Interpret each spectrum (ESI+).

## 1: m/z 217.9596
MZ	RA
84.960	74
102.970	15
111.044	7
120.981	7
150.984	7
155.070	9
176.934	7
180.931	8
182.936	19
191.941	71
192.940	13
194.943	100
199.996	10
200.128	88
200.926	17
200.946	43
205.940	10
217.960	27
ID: Likely inorganic or metal-containing ion. Retention 0.2 min.

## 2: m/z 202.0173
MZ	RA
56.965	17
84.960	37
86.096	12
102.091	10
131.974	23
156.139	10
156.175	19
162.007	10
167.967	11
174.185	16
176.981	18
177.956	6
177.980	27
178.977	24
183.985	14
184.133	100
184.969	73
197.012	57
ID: No annotation. Retention 0.2 min.

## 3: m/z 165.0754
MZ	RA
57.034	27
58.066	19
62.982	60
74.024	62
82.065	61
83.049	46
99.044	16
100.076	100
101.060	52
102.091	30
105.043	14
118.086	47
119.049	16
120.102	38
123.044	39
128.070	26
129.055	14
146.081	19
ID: Composition C6H13O5+; not identified further. Retention 0.3 min.

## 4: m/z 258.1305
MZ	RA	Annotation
155.068	30	C6H12NaO3+
171.063	100	C6H12NaO4+ loss of C4H9NO
172.066	2
258.131	53	precursor
ID: Composition C10H21NNaO5+; not identified further. This scan alone may not settle the call. Retention 0.3 min.

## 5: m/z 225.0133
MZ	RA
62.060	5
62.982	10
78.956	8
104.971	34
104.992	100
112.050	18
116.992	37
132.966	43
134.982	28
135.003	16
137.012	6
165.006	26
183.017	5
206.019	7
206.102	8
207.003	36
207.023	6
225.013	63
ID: Ion formula probably C4H11NaO7P+. This scan alone may not settle the call. Retention 0.3 min.

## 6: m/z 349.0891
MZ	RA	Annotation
73.028	3
75.044	5	C3H7O2+
85.029	4
104.107	20
126.054	3
140.067	2
157.034	3
169.047	3
175.056	3
184.057	3
203.052	100	C6H12NaO6+
212.075	2
221.032	2
223.065	4
236.149	11
261.030	5
279.039	4
289.021	3
ID: Ion formula probably C15H18NaO8+. Retention 0.3 min.

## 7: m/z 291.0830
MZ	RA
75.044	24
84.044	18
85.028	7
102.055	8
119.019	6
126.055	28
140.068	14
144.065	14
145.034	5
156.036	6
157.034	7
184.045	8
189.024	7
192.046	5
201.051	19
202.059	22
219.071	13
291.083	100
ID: Small ions: 144.065 C6H10NO3+, 126.055 C6H8NO2+, 102.055 C4H8NO2+, 85.028 C4H5O2+, 84.044 C4H6NO+, 75.044 C3H7O2+. Retention 0.3 min.

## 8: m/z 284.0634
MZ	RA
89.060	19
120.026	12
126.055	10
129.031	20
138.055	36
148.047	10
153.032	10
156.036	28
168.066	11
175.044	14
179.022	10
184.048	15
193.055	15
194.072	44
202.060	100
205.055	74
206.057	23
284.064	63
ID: Small ions: 168.066 C8H10NO3+, 138.055 C7H8NO2+, 126.055 C6H8NO2+, 89.060 C4H9O2+. Retention 0.3 min.

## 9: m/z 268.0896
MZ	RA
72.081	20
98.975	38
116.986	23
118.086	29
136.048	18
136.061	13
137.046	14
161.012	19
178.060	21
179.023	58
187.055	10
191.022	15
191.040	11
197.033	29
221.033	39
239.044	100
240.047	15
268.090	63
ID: Composition C9H15N3NaO5+; not identified further. This scan alone may not settle the call. Retention 0.3 min.

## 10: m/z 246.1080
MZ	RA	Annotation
70.065	3
73.029	5	C3H5O2+
84.044	4	C4H6NO+
84.081	2
84.960	3
86.096	5	C5H12N+
114.066	100	C4H8N3O+
116.070	9
131.057	3
133.034	3
157.034	3
159.050	5
175.045	3
182.117	3
200.128	11
227.103	5
228.123	7
246.108	14	precursor
ID: Ion formula probably C9H16N3O5+. Retention 0.4 min.

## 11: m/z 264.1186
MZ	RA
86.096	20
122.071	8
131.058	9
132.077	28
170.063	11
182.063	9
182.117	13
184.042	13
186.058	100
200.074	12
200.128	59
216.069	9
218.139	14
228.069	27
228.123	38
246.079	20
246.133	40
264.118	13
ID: Ion formula probably C9H18N3O6+. Another ion of the same compound would help confirm this. Some main peaks are unassigned, so the spectrum may be mixed. Retention 0.4 min.

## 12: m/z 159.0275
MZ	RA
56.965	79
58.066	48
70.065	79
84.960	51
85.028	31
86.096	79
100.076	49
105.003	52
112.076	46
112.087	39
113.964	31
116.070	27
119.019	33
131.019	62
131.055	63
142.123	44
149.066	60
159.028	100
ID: Ion formula probably C5H4N4NaO+. Another ion of the same compound would help confirm this. Some main peaks are unassigned, so the spectrum may be mixed. Retention 0.4 min.

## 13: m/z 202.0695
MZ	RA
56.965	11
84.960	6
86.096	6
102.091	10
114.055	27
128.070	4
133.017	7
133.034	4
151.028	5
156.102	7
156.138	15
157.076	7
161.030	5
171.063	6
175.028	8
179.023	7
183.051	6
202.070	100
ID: Small ions: 128.070 C6H10NO2+, 114.055 C5H8NO2+, 102.091 C5H12NO+. Retention 0.4 min.

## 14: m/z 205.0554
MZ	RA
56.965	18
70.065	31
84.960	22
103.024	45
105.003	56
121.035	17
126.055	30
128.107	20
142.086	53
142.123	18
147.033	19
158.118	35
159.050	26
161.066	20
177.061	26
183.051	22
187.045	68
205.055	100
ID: Neutral losses: H2O to 187.045, CO to 177.061, CO2 to 161.066, CH2O2 to 159.050. Retention 0.4 min.

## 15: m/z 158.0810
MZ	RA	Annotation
56.965	4
70.065	100	C4H8N+ pyrrolinium (proline/pyrrolidine immonium)
78.997	5
84.960	2
85.028	12	C4H5O2+ loss of C3H7NO
95.049	4
97.008	25
106.992	30
112.076	90	C6H10NO+ loss of CH2O2
113.079	3
116.070	32	C5H10NO2+ loss of C2H2O
117.038	4
125.002	65
126.044	12
138.019	2
138.052	4
140.070	7	C7H10NO2+ loss of H2O
158.081	11	precursor
ID: [M+H]+ of C7H11NO3, probably N-acetylproline, CC(=O)N1CCCC1C(=O)O. Class: Carboxylic acids and derivatives. Retention 0.5 min.
Structure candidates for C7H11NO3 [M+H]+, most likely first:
- 0.78 N-acetylproline, CC(=O)N1CCCC1C(=O)O
- 0.03 2-acetamidopent-4-enoic acid, C=CCC(NC(C)=O)C(=O)O
- 0.19 other

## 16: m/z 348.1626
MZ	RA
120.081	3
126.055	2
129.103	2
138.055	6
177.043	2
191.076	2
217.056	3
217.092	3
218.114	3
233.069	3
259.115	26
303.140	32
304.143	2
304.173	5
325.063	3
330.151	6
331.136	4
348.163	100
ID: Neutral losses: NH3 to 331.136, CO2 to 304.173, CH3NO to 303.140. Ranked ion formulas (unconfirmed): C19H26NO3S+ (score 0.50, explains 74%); C13H27NNaO8+ (score 0.50, explains 74%). The first would be C19H25NO3S as [M+H]+. If C19H26NO3S+: assigned ions: 331.136 C19H23O3S+, 330.151 C19H24NO2S+, 304.173 C18H26NOS+, 303.140 C18H23O2S+, 259.115 C16H19OS+, 138.055 C7H8NO2+, 126.055 C6H8NO2+, 120.081 C8H10N+. Retention 0.5 min.

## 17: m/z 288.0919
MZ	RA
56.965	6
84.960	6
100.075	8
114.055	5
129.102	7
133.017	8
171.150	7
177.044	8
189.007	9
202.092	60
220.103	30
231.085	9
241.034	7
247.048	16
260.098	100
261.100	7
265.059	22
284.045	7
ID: Neutral losses: CO to 260.098, C3H2O3 to 202.092. Retention 0.5 min.

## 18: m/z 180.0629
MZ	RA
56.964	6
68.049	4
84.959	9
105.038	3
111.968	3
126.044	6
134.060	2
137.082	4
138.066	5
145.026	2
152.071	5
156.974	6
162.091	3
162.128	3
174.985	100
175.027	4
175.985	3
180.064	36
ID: Ion formula probably C7H11NNaO3+. Another ion of the same compound would help confirm this. Some main peaks are unassigned, so the spectrum may be mixed. Retention 0.5 min.

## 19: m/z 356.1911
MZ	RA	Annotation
72.045	79
89.060	27	C4H9O2+
103.039	13	C4H7O3+
116.071	5
118.050	10
133.086	12
163.028	5
189.043	4
207.054	6
233.070	12
239.149	11	C10H23O6+
247.050	7
251.080	7
261.130	8
265.127	7	C11H21O7+ loss of C3H9NO2
277.095	33
310.185	26	C13H28NO7+ loss of CH2O2
356.191	100	precursor
ID: Ion formula probably C14H30NO9+. This spectrum alone may not be enough to confirm it. Retention 0.6 min.

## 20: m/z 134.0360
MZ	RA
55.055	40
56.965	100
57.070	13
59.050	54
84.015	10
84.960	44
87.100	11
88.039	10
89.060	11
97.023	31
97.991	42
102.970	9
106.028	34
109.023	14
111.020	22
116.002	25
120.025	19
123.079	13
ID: Probably not a sample metabolite as such: calcium adduct ion, CaC2H10N2O2+. Retention 0.6 min.

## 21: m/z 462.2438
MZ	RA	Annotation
89.060	22	C4H9O2+
107.060	11	C6H7N2+
119.060	3
126.055	4
133.086	10
134.071	38	C7H8N3+
136.087	20	C7H10N3+
138.055	14	C7H8NO2+
152.082	12	C7H10N3O+
180.077	100	C8H10N3O2+
193.017	7
211.027	7
257.033	4
283.174	4
388.844	8
399.214	3
416.240	7	C19H34N3O7+ loss of CH2O2
462.244	96	precursor
ID: C20H36N3O9+; most likely C20H35N3O9 as [M+H]+. No structure assigned. This scan alone may not settle the call. Retention 0.6 min.

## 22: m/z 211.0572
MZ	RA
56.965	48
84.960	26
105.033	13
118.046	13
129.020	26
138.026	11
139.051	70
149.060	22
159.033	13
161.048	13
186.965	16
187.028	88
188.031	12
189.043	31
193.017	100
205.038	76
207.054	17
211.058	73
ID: Ion formula probably C8H12NaO5+. Another ion of the same compound would help confirm this. Some main peaks are unassigned, so the spectrum may be mixed. Retention 0.7 min.

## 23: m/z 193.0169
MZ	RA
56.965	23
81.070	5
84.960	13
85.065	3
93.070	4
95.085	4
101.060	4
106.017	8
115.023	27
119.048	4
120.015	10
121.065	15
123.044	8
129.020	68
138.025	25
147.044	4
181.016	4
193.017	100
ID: Small ions: 101.060 C5H9O2+. Retention 0.7 min.

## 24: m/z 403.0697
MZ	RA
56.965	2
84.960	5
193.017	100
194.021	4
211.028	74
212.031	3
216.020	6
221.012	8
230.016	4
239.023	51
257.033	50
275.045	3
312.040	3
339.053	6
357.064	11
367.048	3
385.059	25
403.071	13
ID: Neutral losses: H2O to 385.059, CH2O2 to 357.064. Ranked ion formulas (unconfirmed): C17H15N4O6S+ (score 0.31, explains 89%). Retention 0.7 min.

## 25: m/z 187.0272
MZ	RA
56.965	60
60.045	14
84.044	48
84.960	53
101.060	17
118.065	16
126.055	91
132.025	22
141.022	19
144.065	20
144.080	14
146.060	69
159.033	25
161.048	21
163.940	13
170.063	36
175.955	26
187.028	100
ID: Neutral losses: CO to 159.033, CH2O2 to 141.022. Small ions: 126.055 C6H8NO2+, 84.044 C4H6NO+, 60.045 C2H6NO+. Retention 0.7 min.

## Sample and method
Organism: Homo sapiens
Mass spectrometer: Q Exactive
Study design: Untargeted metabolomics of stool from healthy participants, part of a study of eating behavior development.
Sample: clinical group: healthy; extract: ethanol-water (9:1); material: stool; method: C18 RP-UHPLC, Q Exactive, positive mode
Project: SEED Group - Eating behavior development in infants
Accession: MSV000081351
